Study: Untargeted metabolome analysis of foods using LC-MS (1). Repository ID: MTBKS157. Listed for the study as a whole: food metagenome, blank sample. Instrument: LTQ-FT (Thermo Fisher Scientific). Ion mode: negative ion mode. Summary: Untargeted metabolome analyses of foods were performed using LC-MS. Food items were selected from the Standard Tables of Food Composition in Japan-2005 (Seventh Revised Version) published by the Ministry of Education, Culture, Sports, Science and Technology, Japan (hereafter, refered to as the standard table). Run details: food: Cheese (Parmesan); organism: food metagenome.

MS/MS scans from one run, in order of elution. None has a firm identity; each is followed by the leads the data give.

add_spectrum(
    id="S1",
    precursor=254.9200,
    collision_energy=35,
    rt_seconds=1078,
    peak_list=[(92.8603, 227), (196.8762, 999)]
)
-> Reads as inorganic or metal-containing ion. (p = 0.65)

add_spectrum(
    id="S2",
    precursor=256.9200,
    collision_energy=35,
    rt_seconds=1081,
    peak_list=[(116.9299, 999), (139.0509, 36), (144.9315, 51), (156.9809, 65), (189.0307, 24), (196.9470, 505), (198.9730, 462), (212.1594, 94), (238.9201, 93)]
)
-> Reads as inorganic or metal-containing ion. (p = 0.65)

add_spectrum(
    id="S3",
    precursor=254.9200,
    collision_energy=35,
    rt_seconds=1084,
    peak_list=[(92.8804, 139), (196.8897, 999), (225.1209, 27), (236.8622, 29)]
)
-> Reads as inorganic or metal-containing ion. (p = 0.65)

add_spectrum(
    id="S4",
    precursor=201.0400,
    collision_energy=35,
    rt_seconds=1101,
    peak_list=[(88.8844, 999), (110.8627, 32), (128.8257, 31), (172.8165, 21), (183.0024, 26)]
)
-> Reads as inorganic or metal-containing ion. (p = 0.65) The spectrum may be mixed.

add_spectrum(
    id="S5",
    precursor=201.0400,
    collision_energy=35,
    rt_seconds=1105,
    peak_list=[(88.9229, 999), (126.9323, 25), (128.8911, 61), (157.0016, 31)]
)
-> Reads as inorganic or metal-containing ion. (p = 0.65)

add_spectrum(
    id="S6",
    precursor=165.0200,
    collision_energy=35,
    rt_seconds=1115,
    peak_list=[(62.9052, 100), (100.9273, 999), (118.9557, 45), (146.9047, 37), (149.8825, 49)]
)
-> Reads as inorganic or metal-containing ion. (p = 0.65)

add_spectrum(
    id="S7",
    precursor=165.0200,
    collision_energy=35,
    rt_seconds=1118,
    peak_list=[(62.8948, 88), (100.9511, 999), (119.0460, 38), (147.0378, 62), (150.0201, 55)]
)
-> Reads as inorganic or metal-containing ion. (p = 0.65)

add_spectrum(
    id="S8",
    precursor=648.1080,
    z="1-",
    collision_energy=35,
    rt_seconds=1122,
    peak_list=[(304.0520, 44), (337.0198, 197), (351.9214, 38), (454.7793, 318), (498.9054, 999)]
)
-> Reads as inorganic or metal-containing ion. (p = 0.65)
